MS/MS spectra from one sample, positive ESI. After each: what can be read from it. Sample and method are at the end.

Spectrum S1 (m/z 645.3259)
645.3235,999 (precursor); 643.2847,95; 600.0101,67; 590.3096,58; 575.0920,86; 567.2199,62; 565.8844,62; 557.2121,75; 546.9969,58; 503.2892,58 (C25H43O10+); 495.7163,77; 470.2995,279; 470.2447,88; 469.2888,473 (C27H42NaO5+); 468.8694,69; 452.2800,82; 451.3067,71; 370.8080,82; 349.1822,58; 217.0338,86; 199.0169,80; 131.0703,73 (C6H11O3+)
Assignment: Tentative composition C33H50NaO11+. Confidence 0.78. Elutes at 4.0 min.

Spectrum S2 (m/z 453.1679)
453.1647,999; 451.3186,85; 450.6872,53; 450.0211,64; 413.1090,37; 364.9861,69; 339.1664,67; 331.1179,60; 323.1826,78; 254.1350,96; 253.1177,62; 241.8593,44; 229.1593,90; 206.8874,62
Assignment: Tentative composition C24H30KO6+. This ion alone may not settle the call. Elutes at 4.0 min.

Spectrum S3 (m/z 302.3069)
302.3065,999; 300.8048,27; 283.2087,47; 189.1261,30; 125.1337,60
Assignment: Tentative composition C18H40NO2+. Elutes at 4.0 min.

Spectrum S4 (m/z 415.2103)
413.3032,49; 411.7580,46; 396.2524,70; 392.9981,67; 371.3195,58; 341.2832,89; 299.2430,89; 296.8017,84; 281.1481,88; 257.2222,58; 241.1953,72 (C18H25+); 227.1556,81; 197.9744,72; 173.1234,42; 163.1522,65; 148.0704,86; 147.1011,58 (C7H15O3+); 135.0824,454; 120.0869,68; 119.0846,999 (C9H11+); 80.9472,72; 76.0394,98
Assignment: Likely formula C24H30O6 ([M+H]+, ion C24H31O6+). A better scan would help confirm this. Confidence 0.71. Elutes at 4.1 min.

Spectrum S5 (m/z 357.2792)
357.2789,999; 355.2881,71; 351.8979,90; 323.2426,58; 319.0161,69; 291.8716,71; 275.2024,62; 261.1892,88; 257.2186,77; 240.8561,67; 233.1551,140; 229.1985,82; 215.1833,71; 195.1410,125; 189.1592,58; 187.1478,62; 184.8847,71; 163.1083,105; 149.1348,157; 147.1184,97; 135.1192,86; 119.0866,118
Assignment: Tentative composition C24H37O2+. Elutes at 4.1 min.

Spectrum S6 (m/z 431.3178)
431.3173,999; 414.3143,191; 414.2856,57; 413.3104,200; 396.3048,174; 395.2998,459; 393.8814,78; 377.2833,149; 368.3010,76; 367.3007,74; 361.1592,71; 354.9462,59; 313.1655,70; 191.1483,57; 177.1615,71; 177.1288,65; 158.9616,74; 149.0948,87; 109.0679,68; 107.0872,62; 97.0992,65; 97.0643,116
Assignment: Tentative composition C27H43O4+. Elutes at 4.4 min.

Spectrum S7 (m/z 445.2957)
445.2932,800 (precursor); 441.1994,51; 427.2886,186 (C27H39O4+); 397.2483,56; 394.0974,52; 380.9839,51; 365.7867,54; 345.3103,51; 282.0181,56; 273.2162,142; 272.2133,218; 271.2062,999 (C19H27O+); 253.1952,242 (C19H25+); 216.9236,52; 210.1361,70; 168.0971,61; 159.1156,151 (C12H15+); 157.1015,101 (C12H13+); 155.0877,48; 149.0919,49; 127.0400,51 (C6H7O3+); 110.1060,55
Assignment: Tentative composition C27H41O5+. Likely class: Steroids and steroid derivatives. Confidence 0.80. Elutes at 4.5 min.

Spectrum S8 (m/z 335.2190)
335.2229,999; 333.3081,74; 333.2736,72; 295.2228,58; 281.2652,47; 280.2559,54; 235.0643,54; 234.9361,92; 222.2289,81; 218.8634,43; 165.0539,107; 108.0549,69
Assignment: Tentative composition C18H32NaO4+. A better scan would help confirm this. Elutes at 4.5 min.

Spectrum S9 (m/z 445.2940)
445.2991,984 (precursor); 432.9647,82; 409.2743,147 (C27H37O3+); 394.3511,114; 393.3193,97; 327.1996,97; 318.8704,87; 311.1573,82; 301.2555,92 (C21H33O+); 272.2102,221; 271.2064,999 (C19H27O+); 268.8223,114; 256.2645,97; 253.1937,564 (C19H25+); 227.1685,87; 225.1642,92 (C17H21+); 171.1167,176 (C13H15+); 159.1169,194 (C12H15+); 137.0968,89 (C9H13O+); 133.1056,196; 123.1170,122 (C9H15+); 122.1048,214
Assignment: Tentative composition C27H41O5+. Confidence 0.55. Elutes at 4.6 min.

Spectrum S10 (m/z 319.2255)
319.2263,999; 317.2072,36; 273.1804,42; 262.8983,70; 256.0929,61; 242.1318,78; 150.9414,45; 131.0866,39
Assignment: Tentative composition C20H31O3+. A better scan would help confirm this. Elutes at 4.7 min.

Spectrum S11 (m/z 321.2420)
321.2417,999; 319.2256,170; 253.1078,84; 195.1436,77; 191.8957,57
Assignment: Ion formula C20H33O3+; adduct and structure open. A better scan would help confirm this. Elutes at 4.8 min.

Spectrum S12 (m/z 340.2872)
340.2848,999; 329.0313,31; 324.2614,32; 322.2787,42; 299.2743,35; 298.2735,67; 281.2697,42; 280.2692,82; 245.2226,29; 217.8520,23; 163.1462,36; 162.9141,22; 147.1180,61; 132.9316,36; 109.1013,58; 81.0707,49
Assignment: Tentative composition C20H38NO3+. A better scan would help confirm this. Elutes at 4.9 min.

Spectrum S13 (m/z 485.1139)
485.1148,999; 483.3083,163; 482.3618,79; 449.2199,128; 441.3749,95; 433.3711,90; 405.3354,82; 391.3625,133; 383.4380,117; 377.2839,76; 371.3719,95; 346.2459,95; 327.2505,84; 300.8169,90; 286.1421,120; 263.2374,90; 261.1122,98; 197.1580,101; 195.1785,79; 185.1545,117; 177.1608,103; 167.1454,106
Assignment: Tentative composition C23H21F3N2NaO3S+. This ion alone may not settle the call. Elutes at 5.1 min.

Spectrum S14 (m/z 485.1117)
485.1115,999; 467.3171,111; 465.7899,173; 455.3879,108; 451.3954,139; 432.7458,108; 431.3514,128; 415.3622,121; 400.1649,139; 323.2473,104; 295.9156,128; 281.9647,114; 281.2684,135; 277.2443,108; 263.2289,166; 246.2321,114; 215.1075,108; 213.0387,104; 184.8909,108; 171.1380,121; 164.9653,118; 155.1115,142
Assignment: Tentative composition C23H21F3N2NaO3S+. This ion alone may not settle the call. Elutes at 5.1 min.

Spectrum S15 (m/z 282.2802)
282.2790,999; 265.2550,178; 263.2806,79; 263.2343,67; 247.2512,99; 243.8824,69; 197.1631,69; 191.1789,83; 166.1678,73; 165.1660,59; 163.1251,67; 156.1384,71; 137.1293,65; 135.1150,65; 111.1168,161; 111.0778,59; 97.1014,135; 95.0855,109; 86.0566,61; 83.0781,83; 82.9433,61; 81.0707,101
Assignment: Tentative composition C18H36NO+. Elutes at 5.2 min.

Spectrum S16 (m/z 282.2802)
282.2802,999 (precursor); 266.2571,75; 265.2559,218; 247.2434,168 (C18H31+); 212.1987,35 (C13H26NO+); 177.1631,30; 170.1549,37 (C10H20NO+); 153.1284,40 (C10H17O+); 149.1350,57; 139.1123,34 (C9H15O+); 135.1178,76 (C10H15+); 128.1054,31 (C7H14NO+); 123.1173,32 (C9H15+); 114.0903,33 (C6H12NO+); 111.1161,42 (C8H15+); 111.0787,42 (C7H11O+); 97.1026,93 (C7H13+); 97.0640,48 (C6H9O+); 95.0834,39; 85.0996,32 (C6H13+); 83.0852,71 (C6H11+); 81.0711,69 (C6H9+)
Assignment: Likely formula C18H35NO ([M+H]+, ion C18H36NO+). Likely class: Fatty Acyls. Confidence 0.84. Elutes at 5.2 min.

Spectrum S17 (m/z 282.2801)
282.2806,999 (precursor); 266.2567,45; 265.2546,270 (C18H33O+); 247.2426,205 (C18H31+); 184.1702,38 (C11H22NO+); 177.1668,75; 167.1428,33 (C11H19O+); 157.1474,33; 156.1414,48; 153.1278,79 (C10H17O+); 151.1481,81 (C11H19+); 149.1363,110; 135.1161,95 (C10H15+); 128.1063,36 (C7H14NO+); 123.1206,40; 121.1021,88 (C9H13+); 111.1171,98 (C8H15+); 111.0789,83 (C7H11O+); 97.1003,216 (C7H13+); 97.0650,49 (C6H9O+); 86.0595,41 (C4H8NO+); 83.0842,44 (C6H11+)
Assignment: Tentatively the lipid FA 18:1 amide (C18H35NO, [M+H]+). Confidence 0.56. Elutes at 5.2 min.

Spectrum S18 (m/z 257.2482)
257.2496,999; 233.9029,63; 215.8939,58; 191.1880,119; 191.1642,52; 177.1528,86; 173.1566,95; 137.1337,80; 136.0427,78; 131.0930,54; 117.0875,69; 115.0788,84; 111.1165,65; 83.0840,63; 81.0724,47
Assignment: Ion formula C16H33O2+; adduct and structure open. A better scan would help confirm this. Elutes at 5.4 min.

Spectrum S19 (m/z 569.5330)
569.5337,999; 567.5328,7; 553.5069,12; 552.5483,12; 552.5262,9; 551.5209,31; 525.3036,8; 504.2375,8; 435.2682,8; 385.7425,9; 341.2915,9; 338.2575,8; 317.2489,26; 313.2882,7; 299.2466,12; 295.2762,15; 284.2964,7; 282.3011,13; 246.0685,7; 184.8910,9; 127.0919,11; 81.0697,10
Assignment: Mass differences fit H2O to 551.5209. No formula scored well. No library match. Elutes at 5.4 min.

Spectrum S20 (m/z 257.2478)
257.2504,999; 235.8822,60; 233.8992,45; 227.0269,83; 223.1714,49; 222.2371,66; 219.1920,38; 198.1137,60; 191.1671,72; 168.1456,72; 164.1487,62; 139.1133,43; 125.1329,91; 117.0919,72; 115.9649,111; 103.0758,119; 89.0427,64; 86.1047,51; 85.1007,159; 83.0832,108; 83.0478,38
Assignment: Likely formula C16H32O2 ([M+H]+, ion C16H33O2+). Elutes at 5.4 min.

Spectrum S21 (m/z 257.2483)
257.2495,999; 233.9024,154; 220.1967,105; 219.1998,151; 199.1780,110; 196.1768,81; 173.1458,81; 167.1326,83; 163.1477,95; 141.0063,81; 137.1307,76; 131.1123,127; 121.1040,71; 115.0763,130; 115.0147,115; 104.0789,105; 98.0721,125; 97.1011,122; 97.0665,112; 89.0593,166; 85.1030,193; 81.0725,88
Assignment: Ion formula C16H33O2+; adduct and structure open. A better scan would help confirm this. Elutes at 5.5 min.

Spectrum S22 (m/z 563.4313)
563.4343,652 (precursor); 561.5106,144; 561.4078,178; 560.5282,92; 501.3056,92; 493.2278,89; 403.2594,89; 389.2471,92; 371.7702,78; 339.2509,999; 337.9900,92; 310.3132,158; 309.3334,169; 283.2881,86; 282.2838,114; 233.1453,83; 219.1217,111 (C10H19O5+); 198.9917,111; 195.2114,92 (C14H27+); 191.8923,105; 174.9874,97; 170.9165,92
Assignment: Tentative composition C32H60NaO6+. A better scan would help confirm this. Confidence 0.71. Elutes at 5.5 min.

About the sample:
Organism: Homo sapiens
Acquired on: maXis
Preparation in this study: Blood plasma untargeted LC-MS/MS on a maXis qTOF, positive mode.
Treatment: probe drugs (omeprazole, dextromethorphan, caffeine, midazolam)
Material: blood plasma
Method: LC-MS/MS positive mode maXis
Time: 480 min after dosing
Clinical group: before antibiotics
Title: INN - Drug Metabolism Blood
